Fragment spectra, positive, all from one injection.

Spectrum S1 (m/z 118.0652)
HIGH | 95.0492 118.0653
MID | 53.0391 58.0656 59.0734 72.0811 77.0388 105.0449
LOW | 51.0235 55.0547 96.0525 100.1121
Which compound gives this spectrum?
Composition C8H8N+; not identified further. It comes off at 5.0 min.

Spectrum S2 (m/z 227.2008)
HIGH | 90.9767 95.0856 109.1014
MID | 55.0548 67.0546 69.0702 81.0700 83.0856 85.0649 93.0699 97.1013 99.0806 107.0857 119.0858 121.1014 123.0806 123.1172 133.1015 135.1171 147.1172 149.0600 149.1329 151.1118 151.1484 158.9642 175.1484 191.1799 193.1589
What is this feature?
Likely formula C14H26O2 ([M+H]+, ion C14H27O2+). It comes off at 4.8 min.
Peak assignments: m/z 55.0548 C4H7+; m/z 67.0546 C5H7+; m/z 69.0702 C5H9+; m/z 81.0700 C6H9+; m/z 83.0856 C6H11+; m/z 85.0649 C5H9O+; m/z 93.0699 C7H9+; m/z 95.0856 C7H11+; m/z 97.1013 C7H13+; m/z 99.0806 C6H11O+; m/z 107.0857 C8H11+; m/z 109.1014 C8H13+; m/z 119.0858 C9H11+; m/z 121.1014 C9H13+; m/z 123.0806 C8H11O+; m/z 123.1172 C9H15+; m/z 147.1172 C11H15+; m/z 149.1329 C11H17+; m/z 151.1484 C11H19+; m/z 175.1484 C13H19+; m/z 191.1799 C14H23+; m/z 193.1589 C13H21O+

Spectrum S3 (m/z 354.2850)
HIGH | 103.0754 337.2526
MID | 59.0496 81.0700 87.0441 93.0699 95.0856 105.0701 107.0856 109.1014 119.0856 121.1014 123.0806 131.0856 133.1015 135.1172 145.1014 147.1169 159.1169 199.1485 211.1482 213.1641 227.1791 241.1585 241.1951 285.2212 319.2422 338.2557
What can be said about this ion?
Best ion formula, uncertain: C17H40NO6+. It comes off at 5.0 min.
Chance of each structure for C17H36O6 [M+NH4]+: CCCCOCCOCCOCOCCOCCOCCCC (0.26); CCCCCCOCCOCCOCCOCCOCCOC (0.03); something else (0.71)
Peak assignments: m/z 59.0496 C3H7O+; m/z 81.0700 C6H9+; m/z 87.0441 C4H7O2+; m/z 93.0699 C7H9+; m/z 95.0856 C7H11+; m/z 103.0754 C5H11O2+; m/z 105.0701 C8H9+; m/z 107.0856 C8H11+; m/z 109.1014 C8H13+; m/z 119.0856 C9H11+; m/z 121.1014 C9H13+; m/z 123.0806 C8H11O+; m/z 131.0856 C10H11+; m/z 133.1015 C10H13+; m/z 135.1172 C10H15+; m/z 145.1014 C11H13+; m/z 147.1169 C11H15+; m/z 159.1169 C12H15+

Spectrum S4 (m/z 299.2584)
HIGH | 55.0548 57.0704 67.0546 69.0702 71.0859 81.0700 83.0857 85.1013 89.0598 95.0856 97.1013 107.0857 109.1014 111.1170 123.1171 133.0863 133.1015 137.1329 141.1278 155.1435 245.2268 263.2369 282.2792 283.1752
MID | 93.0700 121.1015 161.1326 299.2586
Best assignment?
Likely formula C18H34O3 ([M+H]+, ion C18H35O3+). It comes off at 5.1 min.
Chance of each structure for C18H34O3 [M+H]+: FA 18:1+1O, CCCCCCCCC1OC1CCCCCCCC(=O)O (0.06); 10-Oxooctadecanoic acid, CCCCCCCCC(=O)CCCCCCCCC(=O)O (0.04); something else (0.90)
Peak assignments: m/z 55.0548 C4H7+; m/z 57.0704 C4H9+; m/z 67.0546 C5H7+; m/z 69.0702 C5H9+; m/z 71.0859 C5H11+; m/z 81.0700 C6H9+; m/z 83.0857 C6H11+; m/z 85.1013 C6H13+; m/z 93.0700 C7H9+; m/z 95.0856 C7H11+; m/z 97.1013 C7H13+; m/z 107.0857 C8H11+; m/z 109.1014 C8H13+; m/z 111.1170 C8H15+; m/z 121.1015 C9H13+; m/z 123.1171 C9H15+; m/z 133.1015 C10H13+; m/z 137.1329 C10H17+; m/z 141.1278 C9H17O+; m/z 155.1435 C10H19O+; m/z 161.1326 C12H17+; m/z 245.2268 C18H29+; m/z 263.2369 C18H31O+; m/z 299.2586 C18H35O3+ precursor

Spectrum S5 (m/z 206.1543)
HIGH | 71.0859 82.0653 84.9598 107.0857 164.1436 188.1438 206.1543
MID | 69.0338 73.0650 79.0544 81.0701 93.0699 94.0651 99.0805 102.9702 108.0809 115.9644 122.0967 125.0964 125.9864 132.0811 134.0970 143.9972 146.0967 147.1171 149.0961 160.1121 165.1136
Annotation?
Likely formula C13H19NO ([M+H]+, ion C13H20NO+). It comes off at 4.9 min.
Peak assignments: m/z 69.0338 C4H5O+; m/z 71.0859 C5H11+; m/z 73.0650 C4H9O+; m/z 79.0544 C6H7+; m/z 81.0701 C6H9+; m/z 82.0653 C5H8N+; m/z 93.0699 C7H9+; m/z 94.0651 C6H8N+; m/z 99.0805 C6H11O+; m/z 107.0857 C8H11+; m/z 108.0809 C7H10N+; m/z 122.0967 C8H12N+; m/z 125.0964 C8H13O+; m/z 132.0811 C9H10N+; m/z 134.0970 C9H12N+; m/z 146.0967 C10H12N+; m/z 147.1171 C11H15+; m/z 149.0961 C10H13O+; m/z 160.1121 C11H14N+; m/z 164.1436 C11H18N+; m/z 188.1438 C13H18N+; m/z 206.1543 C13H20NO+ precursor

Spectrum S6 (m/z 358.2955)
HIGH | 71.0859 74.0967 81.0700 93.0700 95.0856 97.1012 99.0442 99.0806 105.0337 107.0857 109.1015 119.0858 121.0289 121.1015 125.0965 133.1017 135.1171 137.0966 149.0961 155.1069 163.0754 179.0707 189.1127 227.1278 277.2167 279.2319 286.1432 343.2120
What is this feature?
Best ion formula, uncertain: C20H40NO4+. It comes off at 4.8 min.
Peak assignments: m/z 71.0859 C5H11+; m/z 81.0700 C6H9+; m/z 93.0700 C7H9+; m/z 95.0856 C7H11+; m/z 97.1012 C7H13+; m/z 99.0442 C5H7O2+; m/z 99.0806 C6H11O+; m/z 105.0337 C7H5O+; m/z 107.0857 C8H11+; m/z 109.1015 C8H13+; m/z 119.0858 C9H11+; m/z 121.0289 C7H5O2+; m/z 121.1015 C9H13+; m/z 125.0965 C8H13O+; m/z 133.1017 C10H13+; m/z 135.1171 C10H15+; m/z 137.0966 C9H13O+; m/z 149.0961 C10H13O+; m/z 155.1069 C9H15O2+; m/z 163.0754 C10H11O2+; m/z 189.1127 C9H17O4+; m/z 277.2167 C18H29O2+; m/z 279.2319 C18H31O2+

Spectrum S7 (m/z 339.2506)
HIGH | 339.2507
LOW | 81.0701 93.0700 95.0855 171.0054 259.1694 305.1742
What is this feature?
Best ion formula, uncertain: C18H36NaO4+. This scan alone may not settle the call. It comes off at 5.0 min.

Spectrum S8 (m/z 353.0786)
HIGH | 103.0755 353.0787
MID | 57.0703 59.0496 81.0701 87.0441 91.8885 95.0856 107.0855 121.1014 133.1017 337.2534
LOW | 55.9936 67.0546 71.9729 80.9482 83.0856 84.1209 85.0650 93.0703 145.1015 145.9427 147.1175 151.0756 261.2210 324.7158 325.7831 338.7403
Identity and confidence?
Formula candidates: C17H18ClO6+ 0.19. By mass alone: 133.1017 C10H13+, 121.1014 C9H13+, 107.0855 C8H11+, 103.0755 C5H11O2+, 95.0856 C7H11+, 87.0441 C4H7O2+, 81.0701 C6H9+, 59.0496 C3H7O+, 57.0703 C4H9+. It comes off at 5.0 min.

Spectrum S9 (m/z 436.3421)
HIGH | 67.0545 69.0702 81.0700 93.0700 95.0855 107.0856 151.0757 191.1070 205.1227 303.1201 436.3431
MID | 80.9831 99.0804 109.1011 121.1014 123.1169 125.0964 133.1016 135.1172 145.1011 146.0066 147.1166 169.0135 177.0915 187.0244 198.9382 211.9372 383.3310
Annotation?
Likely formula C26H42O4 ([M+NH4]+, ion C26H46NO4+). It comes off at 5.0 min.
Peak assignments: m/z 67.0545 C5H7+; m/z 69.0702 C5H9+; m/z 81.0700 C6H9+; m/z 93.0700 C7H9+; m/z 95.0855 C7H11+; m/z 99.0804 C6H11O+; m/z 107.0856 C8H11+; m/z 109.1011 C8H13+; m/z 121.1014 C9H13+; m/z 123.1169 C9H15+; m/z 125.0964 C8H13O+; m/z 133.1016 C10H13+; m/z 135.1172 C10H15+; m/z 145.1011 C11H13+; m/z 147.1166 C11H15+; m/z 151.0757 C9H11O2+; m/z 177.0915 C11H13O2+; m/z 191.1070 C12H15O2+; m/z 205.1227 C13H17O2+; m/z 436.3431 C26H46NO4+ precursor

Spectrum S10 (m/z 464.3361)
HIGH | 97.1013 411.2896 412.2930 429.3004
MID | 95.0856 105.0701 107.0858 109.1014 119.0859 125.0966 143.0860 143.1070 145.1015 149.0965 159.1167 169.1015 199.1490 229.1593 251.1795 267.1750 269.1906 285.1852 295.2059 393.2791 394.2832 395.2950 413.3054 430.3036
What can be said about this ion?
Likely formula C27H42O5 ([M+NH4]+, ion C27H46NO5+). It comes off at 4.8 min.
Peak assignments: m/z 95.0856 C7H11+; m/z 97.1013 C7H13+; m/z 105.0701 C8H9+; m/z 107.0858 C8H11+; m/z 109.1014 C8H13+; m/z 119.0859 C9H11+; m/z 125.0966 C8H13O+; m/z 143.0860 C11H11+; m/z 143.1070 C8H15O2+; m/z 145.1015 C11H13+; m/z 149.0965 C10H13O+; m/z 159.1167 C12H15+; m/z 169.1015 C13H13+; m/z 199.1490 C15H19+; m/z 229.1593 C16H21O+; m/z 251.1795 C19H23+; m/z 393.2791 C27H37O2+; m/z 411.2896 C27H39O3+; m/z 429.3004 C27H41O4+

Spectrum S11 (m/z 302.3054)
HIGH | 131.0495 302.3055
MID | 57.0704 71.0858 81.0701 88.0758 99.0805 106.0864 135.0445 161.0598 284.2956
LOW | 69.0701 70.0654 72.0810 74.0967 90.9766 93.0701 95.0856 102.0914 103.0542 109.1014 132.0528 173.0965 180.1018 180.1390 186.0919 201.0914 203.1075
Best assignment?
Composition C18H40NO2+; not identified further. It comes off at 4.8 min.
Peak assignments: m/z 57.0704 C4H9+; m/z 69.0701 C5H9+; m/z 71.0858 C5H11+; m/z 81.0701 C6H9+; m/z 93.0701 C7H9+; m/z 95.0856 C7H11+; m/z 99.0805 C6H11O+; m/z 109.1014 C8H13+; m/z 284.2956 C18H38NO+; m/z 302.3055 C18H40NO2+ precursor

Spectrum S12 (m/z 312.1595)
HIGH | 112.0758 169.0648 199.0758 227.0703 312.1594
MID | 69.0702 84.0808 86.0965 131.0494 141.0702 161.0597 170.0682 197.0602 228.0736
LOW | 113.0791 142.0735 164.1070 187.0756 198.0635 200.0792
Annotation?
[M+H]+ of C19H21NO3, probably Piperettine, O=C(C=CC=CC=Cc1ccc2c(c1)OCO2)N1CCCCC1. It comes off at 5.0 min.
Chance of each structure for C19H21NO3 [M+H]+: Piperettine, O=C(C=CC=CC=Cc1ccc2c(c1)OCO2)N1CCCCC1 (0.72); something else (0.28)
Peak assignments: m/z 69.0702 C5H9+; m/z 84.0808 C5H10N+ tetrahydropyridinium (piperidine type); m/z 86.0965 C5H12N+ (*N1CCCCC1); m/z 112.0758 C6H10NO+ (*C(=O)N1CCCCC1); m/z 131.0494 C9H7O+; m/z 141.0702 C11H9+; m/z 161.0597 C10H9O2+; m/z 164.1070 C10H14NO+ (*C=CC=CC(=O)N1CCCCC1); m/z 169.0648 C12H9O+; m/z 197.0602 C13H9O2+; m/z 199.0758 C13H11O2+ (*C=CC=CC=Cc1ccc2c(c1)OCO2); m/z 227.0703 C14H11O3+ (*C(=O)C=CC=CC=Cc1ccc2c(c1)OCO2); m/z 312.1594 C19H22NO3+ precursor

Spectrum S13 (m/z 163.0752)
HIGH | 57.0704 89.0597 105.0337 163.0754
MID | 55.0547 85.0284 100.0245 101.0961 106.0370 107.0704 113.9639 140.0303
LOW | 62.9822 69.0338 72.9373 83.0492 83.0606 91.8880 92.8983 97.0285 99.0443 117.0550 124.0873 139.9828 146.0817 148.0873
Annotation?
Likely formula C10H10O2 ([M+H]+, ion C10H11O2+). This scan alone may not settle the call. It comes off at 4.9 min.
Chance of each structure for C10H10O2 [M+H]+: Benzoylacetone, CC(=O)CC(=O)c1ccccc1 (0.22); Allyl benzoate, C=CCOC(=O)c1ccccc1 (0.12); 1-(7-methoxycyclohepta-1,3,4,6-tetraen-1-yl)ethanone, COC1=CC=C=CC=C1C(C)=O (0.04); something else (0.62)
Peak assignments: m/z 55.0547 C4H7+; m/z 85.0284 C4H5O2+; m/z 105.0337 C7H5O+; m/z 163.0754 C10H11O2+ precursor

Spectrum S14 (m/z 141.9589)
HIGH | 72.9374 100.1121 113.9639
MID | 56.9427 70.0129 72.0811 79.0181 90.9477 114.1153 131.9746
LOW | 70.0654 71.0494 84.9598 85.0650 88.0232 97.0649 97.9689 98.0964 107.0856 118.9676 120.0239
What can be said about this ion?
Reads as inorganic or metal-containing ion. It comes off at 4.8 min.

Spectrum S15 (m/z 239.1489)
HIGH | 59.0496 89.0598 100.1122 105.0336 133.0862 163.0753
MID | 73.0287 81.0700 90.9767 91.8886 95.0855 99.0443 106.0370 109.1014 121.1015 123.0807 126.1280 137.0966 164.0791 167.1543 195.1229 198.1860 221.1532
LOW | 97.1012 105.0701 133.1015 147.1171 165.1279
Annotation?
Tentatively pentaethylene glycol, OCCOCCOCCOCCOCCO or a related isomer (C10H22O6, [M+H]+). It comes off at 4.9 min.
Chance of each structure for C10H22O6 [M+H]+: pentaethylene glycol, OCCOCCOCCOCCOCCO (0.41); something else (0.59)
Peak assignments: m/z 59.0496 C3H7O+; m/z 73.0287 C3H5O2+; m/z 81.0700 C6H9+; m/z 89.0598 C4H9O2+; m/z 95.0855 C7H11+; m/z 97.1012 C7H13+; m/z 99.0443 C5H7O2+; m/z 105.0336 C7H5O+; m/z 105.0701 C8H9+; m/z 109.1014 C8H13+; m/z 121.1015 C9H13+; m/z 123.0807 C8H11O+; m/z 133.0862 C6H13O3+; m/z 137.0966 C9H13O+; m/z 195.1229 C8H19O5+

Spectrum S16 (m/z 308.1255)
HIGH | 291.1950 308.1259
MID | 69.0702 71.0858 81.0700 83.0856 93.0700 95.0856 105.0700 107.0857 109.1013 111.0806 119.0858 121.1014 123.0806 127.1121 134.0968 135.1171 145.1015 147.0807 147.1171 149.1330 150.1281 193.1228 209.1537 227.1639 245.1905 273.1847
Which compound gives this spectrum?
Composition C17H19NNaO3+; not identified further. This ion alone may not settle the call. It comes off at 4.8 min.
Peak assignments: m/z 69.0702 C5H9+; m/z 71.0858 C5H11+; m/z 81.0700 C6H9+; m/z 83.0856 C6H11+; m/z 93.0700 C7H9+; m/z 95.0856 C7H11+; m/z 105.0700 C8H9+; m/z 107.0857 C8H11+; m/z 109.1013 C8H13+; m/z 111.0806 C7H11O+; m/z 119.0858 C9H11+; m/z 121.1014 C9H13+; m/z 123.0806 C8H11O+; m/z 127.1121 C8H15O+; m/z 134.0968 C9H12N+; m/z 135.1171 C10H15+; m/z 145.1015 C11H13+; m/z 147.0807 C10H11O+; m/z 147.1171 C11H15+; m/z 149.1330 C11H17+; m/z 150.1281 C10H16N+; m/z 193.1228 C12H17O2+; m/z 308.1259 C17H19NNaO3+ precursor

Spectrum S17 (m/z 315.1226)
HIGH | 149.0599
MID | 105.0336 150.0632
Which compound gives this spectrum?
[M+H]+ of C18H18O5, probably Diethylene glycol dibenzoate, O=C(OCCOCCOC(=O)c1ccccc1)c1ccccc1. It comes off at 5.0 min.
Chance of each structure for C18H18O5 [M+H]+: Diethylene glycol dibenzoate, O=C(OCCOCCOC(=O)c1ccccc1)c1ccccc1 (0.84); something else (0.16)
Peak assignments: m/z 105.0336 C7H5O+ benzoyl; m/z 149.0599 C9H9O2+ (*CCOC(=O)c1ccccc1)

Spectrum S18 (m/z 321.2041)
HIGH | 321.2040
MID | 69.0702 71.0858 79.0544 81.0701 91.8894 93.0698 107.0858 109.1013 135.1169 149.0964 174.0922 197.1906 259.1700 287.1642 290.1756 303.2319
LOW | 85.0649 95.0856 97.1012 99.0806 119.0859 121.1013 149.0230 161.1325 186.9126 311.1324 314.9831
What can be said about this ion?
Likely formula C17H30O4 ([M+Na]+, ion C17H30NaO4+). This ion alone may not settle the call. It comes off at 4.9 min.
Peak assignments: m/z 69.0702 C5H9+; m/z 71.0858 C5H11+; m/z 79.0544 C6H7+; m/z 81.0701 C6H9+; m/z 85.0649 C5H9O+; m/z 93.0698 C7H9+; m/z 95.0856 C7H11+; m/z 97.1012 C7H13+; m/z 99.0806 C6H11O+; m/z 107.0858 C8H11+; m/z 109.1013 C8H13+; m/z 119.0859 C9H11+; m/z 121.1013 C9H13+; m/z 135.1169 C10H15+; m/z 149.0964 C10H13O+; m/z 161.1325 C12H17+; m/z 197.1906 C13H25O+; m/z 321.2040 C17H30NaO4+ precursor

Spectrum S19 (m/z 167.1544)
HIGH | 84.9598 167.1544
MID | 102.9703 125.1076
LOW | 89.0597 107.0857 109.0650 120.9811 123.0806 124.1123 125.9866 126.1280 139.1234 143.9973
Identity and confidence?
Best ion formula, uncertain: C10H19N2+. This spectrum alone may not be enough to confirm it. Some main peaks are unassigned, so the spectrum may be mixed. It comes off at 4.8 min.

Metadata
Organism or sample type: Homo sapiens
Instrument: Q Exactive
Study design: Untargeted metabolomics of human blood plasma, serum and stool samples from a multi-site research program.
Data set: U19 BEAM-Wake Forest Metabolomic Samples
